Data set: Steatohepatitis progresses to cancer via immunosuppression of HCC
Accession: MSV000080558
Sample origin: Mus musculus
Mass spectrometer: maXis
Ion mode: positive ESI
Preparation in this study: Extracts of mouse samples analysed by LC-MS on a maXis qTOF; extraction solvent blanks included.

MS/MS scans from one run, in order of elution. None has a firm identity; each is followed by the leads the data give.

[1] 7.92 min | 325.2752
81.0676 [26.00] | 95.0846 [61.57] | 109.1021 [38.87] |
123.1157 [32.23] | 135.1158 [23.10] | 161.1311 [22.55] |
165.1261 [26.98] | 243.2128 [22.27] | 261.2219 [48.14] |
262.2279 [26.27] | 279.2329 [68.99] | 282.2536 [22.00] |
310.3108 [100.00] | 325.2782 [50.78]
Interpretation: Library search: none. Formula: undetermined. Losses from the precursor: C2H6O to 279.2329. Low-mass fragments fit 95.0846 C7H11+.

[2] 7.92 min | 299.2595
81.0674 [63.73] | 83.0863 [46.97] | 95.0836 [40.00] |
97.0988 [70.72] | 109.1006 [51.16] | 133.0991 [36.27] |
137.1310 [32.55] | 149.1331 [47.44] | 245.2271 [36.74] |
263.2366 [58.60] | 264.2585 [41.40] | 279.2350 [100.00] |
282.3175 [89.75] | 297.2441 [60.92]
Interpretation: Ion formula C18H35O3+; adduct and structure open. Some main peaks are unassigned, so the spectrum may be mixed.

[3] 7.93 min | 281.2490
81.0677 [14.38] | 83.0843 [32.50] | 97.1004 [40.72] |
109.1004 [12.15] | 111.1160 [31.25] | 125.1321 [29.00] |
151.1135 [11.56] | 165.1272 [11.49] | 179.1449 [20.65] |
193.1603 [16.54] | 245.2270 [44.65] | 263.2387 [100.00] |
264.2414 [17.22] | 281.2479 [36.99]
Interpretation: Ion formula C18H33O2+; adduct and structure open. A better scan would help confirm this.

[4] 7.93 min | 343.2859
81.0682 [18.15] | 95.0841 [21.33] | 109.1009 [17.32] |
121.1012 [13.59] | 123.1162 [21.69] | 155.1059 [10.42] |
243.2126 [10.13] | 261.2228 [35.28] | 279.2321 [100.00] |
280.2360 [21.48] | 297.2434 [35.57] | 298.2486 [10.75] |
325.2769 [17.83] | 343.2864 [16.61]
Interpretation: Likely formula C20H38O4 ([M+H]+, ion C20H39O4+). Confidence 0.83.
Peaks:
- 109.1009 C8H13+
- 121.1012 C9H13+
- 123.1162 C9H15+
- 155.1059 C9H15O2+
- 279.2321 C18H31O2+
- 297.2434 C18H33O3+
- 343.2864 C20H39O4+ (precursor)

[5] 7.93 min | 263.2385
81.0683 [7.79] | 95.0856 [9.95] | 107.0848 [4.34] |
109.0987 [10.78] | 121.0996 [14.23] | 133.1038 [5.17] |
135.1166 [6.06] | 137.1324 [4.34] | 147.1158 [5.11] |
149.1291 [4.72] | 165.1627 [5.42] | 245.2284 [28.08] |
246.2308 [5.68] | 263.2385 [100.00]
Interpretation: Ion formula C18H31O+; adduct and structure open. A better scan would help confirm this.

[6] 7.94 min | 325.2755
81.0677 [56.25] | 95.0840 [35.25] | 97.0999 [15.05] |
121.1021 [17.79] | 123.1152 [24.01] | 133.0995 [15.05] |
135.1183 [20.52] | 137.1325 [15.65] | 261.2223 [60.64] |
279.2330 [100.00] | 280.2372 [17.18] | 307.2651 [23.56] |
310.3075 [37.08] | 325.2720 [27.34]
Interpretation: Ion formula C20H37O3+; adduct and structure open. A better scan would help confirm this.

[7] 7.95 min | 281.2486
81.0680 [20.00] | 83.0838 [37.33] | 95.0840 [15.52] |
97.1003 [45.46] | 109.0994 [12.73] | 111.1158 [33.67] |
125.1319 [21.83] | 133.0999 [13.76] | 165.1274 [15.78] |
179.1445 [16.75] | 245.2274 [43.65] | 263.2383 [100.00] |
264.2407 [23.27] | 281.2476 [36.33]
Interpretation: Ion formula C18H33O2+; adduct and structure open. A better scan would help confirm this.

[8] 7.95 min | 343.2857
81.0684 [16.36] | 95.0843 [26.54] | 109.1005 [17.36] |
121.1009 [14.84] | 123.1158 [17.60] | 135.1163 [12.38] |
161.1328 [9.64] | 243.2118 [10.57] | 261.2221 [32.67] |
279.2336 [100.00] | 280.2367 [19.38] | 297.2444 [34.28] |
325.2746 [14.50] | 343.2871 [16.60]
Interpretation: Likely formula C20H38O4 ([M+H]+, ion C20H39O4+).

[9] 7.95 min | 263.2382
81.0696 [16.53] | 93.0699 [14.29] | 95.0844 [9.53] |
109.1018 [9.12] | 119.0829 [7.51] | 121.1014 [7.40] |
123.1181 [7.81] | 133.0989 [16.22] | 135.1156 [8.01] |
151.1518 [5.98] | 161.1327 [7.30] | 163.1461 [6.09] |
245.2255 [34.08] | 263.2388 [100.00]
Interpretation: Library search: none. Formula: undetermined. Losses from the precursor: H2O to 245.2255. Low-mass fragments fit 161.1327 C12H17+, 121.1014 C9H13+, 109.1018 C8H13+, 93.0699 C7H9+, 81.0696 C6H9+.

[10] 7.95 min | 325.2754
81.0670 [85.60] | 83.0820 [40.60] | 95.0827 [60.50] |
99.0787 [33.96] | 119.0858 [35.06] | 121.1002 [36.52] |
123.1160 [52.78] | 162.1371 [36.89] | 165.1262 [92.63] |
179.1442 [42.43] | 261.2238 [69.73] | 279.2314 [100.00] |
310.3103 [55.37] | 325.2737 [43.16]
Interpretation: Ion formula C20H37O3+; adduct and structure open. A better scan would help confirm this.

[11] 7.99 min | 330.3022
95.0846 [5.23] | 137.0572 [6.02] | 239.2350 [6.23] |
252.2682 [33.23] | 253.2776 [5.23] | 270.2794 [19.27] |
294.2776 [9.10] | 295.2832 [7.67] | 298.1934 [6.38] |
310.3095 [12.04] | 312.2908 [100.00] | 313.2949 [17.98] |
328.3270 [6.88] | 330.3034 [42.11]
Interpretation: A weak lead: Cer 19:0;O2, C19H39NO3, [M+H]+. Confidence 0.62.
Peaks:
- 95.0846 C7H11+
- 252.2682 C17H34N+
- 270.2794 C17H36NO+
- 294.2776 C19H36NO+
- 312.2908 C19H38NO2+
- 330.3034 C19H40NO3+ (precursor)

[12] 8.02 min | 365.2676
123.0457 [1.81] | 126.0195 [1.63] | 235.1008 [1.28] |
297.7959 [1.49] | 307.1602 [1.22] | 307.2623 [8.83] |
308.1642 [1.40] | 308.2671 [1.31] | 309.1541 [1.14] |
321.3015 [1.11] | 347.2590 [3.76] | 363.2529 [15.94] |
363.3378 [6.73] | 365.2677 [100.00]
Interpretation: Ion formula C20H38NaO4+; adduct and structure open. This ion alone may not settle the call.

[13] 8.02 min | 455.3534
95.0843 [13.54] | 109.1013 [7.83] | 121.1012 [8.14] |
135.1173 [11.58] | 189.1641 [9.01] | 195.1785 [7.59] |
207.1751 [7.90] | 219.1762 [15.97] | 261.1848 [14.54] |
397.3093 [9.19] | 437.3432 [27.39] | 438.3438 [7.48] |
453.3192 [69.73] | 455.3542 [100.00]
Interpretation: Likely formula C30H46O3 ([M+H]+, ion C30H47O3+).

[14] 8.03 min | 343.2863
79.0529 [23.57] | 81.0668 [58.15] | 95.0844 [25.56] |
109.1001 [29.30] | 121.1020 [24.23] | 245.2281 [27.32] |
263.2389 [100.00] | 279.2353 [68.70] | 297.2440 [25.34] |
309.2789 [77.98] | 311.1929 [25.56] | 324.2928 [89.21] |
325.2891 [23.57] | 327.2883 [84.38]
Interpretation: Best ion formula, uncertain: C20H39O4+. A better scan would help confirm this.

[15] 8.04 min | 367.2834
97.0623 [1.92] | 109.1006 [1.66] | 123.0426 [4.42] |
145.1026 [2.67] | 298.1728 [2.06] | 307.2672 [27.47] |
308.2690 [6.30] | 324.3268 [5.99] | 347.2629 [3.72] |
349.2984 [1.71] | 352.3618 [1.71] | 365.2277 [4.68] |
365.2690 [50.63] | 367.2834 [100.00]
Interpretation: Best ion formula, uncertain: C20H40NaO4+. This ion alone may not settle the call.

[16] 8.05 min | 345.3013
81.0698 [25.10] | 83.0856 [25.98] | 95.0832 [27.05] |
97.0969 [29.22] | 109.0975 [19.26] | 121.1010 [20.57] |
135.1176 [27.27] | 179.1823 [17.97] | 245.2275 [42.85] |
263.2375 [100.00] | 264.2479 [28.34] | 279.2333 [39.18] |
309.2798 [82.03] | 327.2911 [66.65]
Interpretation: Ion formula C20H41O4+; adduct and structure open. A better scan would help confirm this.

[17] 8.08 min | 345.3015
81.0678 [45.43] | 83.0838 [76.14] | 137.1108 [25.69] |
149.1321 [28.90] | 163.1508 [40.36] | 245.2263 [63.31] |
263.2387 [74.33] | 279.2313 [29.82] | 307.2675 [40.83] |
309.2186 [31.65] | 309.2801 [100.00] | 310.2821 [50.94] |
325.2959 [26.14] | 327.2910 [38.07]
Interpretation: Ion formula C20H41O4+; adduct and structure open. Some main peaks are unassigned, so the spectrum may be mixed.

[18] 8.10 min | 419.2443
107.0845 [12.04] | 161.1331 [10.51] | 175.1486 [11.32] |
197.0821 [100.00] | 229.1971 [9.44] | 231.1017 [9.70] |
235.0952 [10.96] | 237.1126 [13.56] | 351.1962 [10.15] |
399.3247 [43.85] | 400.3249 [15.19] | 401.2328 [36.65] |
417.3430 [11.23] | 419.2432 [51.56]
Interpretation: Best ion formula, uncertain: C24H35O6+.

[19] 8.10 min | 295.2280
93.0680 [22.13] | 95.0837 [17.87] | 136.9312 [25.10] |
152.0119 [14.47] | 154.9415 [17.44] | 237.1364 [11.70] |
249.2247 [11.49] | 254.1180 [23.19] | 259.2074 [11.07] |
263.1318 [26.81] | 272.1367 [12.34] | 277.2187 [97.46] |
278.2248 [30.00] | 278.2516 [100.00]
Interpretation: Best ion formula, uncertain: C18H31O3+. Some main peaks are unassigned, so the spectrum may be mixed.

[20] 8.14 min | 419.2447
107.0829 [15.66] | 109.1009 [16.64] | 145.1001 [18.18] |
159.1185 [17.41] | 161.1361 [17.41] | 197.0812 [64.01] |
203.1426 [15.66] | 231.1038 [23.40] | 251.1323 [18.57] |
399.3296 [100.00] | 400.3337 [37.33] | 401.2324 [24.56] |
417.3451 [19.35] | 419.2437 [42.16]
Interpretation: Best ion formula, uncertain: C24H35O6+. Some main peaks are unassigned, so the spectrum may be mixed.

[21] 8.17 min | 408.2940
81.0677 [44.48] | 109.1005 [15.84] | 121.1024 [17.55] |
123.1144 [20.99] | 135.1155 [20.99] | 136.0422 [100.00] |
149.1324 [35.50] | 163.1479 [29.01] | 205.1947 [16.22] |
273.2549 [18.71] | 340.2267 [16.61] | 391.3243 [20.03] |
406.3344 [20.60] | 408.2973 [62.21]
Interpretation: Best ion formula, uncertain: C24H42NO2S+.

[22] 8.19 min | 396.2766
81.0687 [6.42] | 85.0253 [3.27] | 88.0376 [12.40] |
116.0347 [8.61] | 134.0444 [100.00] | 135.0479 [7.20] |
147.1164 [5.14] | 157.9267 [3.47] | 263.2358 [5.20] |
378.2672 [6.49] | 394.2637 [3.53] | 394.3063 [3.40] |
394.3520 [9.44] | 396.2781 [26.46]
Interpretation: Best ion formula, uncertain: C22H38NO5+. A better scan would help confirm this. Confidence 0.72.
Peaks:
- 116.0347 C4H6NO3+
- 134.0444 C4H8NO4+
- 147.1164 C11H15+
- 263.2358 C18H31O+
- 396.2781 C22H38NO5+ (precursor)

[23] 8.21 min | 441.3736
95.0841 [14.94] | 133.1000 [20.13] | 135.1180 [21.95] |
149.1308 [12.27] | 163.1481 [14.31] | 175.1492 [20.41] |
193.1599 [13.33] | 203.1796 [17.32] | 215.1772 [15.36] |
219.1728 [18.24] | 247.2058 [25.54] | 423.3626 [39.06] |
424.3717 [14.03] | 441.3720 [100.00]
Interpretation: Ion formula C30H49O2+; adduct and structure open.

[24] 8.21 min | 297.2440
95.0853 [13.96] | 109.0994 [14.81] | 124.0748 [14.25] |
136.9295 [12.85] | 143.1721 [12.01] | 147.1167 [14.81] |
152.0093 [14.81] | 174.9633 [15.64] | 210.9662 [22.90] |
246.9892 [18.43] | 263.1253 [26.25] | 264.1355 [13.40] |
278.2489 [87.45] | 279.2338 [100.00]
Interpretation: Best ion formula, uncertain: C18H33O3+. Some main peaks are unassigned, so the spectrum may be mixed.

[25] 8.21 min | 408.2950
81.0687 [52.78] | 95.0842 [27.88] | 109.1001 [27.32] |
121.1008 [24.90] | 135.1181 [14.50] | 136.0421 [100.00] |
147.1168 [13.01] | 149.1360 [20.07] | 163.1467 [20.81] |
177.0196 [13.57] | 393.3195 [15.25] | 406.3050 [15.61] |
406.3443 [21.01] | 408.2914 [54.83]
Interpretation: Best ion formula, uncertain: C24H42NO2S+.

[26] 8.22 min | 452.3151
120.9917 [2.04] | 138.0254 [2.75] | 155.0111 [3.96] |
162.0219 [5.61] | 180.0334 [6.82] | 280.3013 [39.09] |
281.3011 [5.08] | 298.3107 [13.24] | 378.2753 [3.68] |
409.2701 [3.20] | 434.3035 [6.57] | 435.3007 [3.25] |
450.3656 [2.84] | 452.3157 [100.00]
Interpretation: Likely formula C22H46NO6P ([M+H]+, ion C22H47NO6P+). Confidence 0.89.
Peaks:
- 155.0111 C3H8O5P+
- 280.3013 C19H38N+
- 298.3107 C19H40NO+
- 378.2753 C19H41NO4P+
- 409.2701 C20H42O6P+
- 434.3035 C22H45NO5P+
- 452.3157 C22H47NO6P+ (precursor)

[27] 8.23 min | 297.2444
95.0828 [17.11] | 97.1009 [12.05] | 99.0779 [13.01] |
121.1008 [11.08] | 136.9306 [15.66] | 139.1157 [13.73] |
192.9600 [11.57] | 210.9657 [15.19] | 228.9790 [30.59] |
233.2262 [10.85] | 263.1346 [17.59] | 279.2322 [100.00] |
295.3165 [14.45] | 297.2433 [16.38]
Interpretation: Best ion formula, uncertain: C18H33O3+. Some main peaks are unassigned, so the spectrum may be mixed.

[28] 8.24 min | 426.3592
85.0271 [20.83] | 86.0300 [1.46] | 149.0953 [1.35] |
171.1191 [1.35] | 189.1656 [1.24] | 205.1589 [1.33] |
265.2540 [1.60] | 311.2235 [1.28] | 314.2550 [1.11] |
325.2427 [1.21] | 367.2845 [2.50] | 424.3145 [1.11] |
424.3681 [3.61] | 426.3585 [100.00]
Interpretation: Ion formula C25H48NO4+; adduct and structure open.

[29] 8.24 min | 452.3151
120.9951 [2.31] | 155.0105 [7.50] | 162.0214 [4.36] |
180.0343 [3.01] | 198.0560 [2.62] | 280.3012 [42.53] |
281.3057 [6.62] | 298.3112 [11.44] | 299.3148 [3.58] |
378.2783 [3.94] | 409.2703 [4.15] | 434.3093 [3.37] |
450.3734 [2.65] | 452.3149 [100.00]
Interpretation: A weak lead: LPE O-17:1, C22H46NO6P, [M+H]+. Confidence 0.58.
Peaks:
- 155.0105 C3H8O5P+
- 280.3012 C19H38N+
- 298.3112 C19H40NO+
- 378.2783 C19H41NO4P+
- 409.2703 C20H42O6P+
- 452.3149 C22H47NO6P+ (precursor)
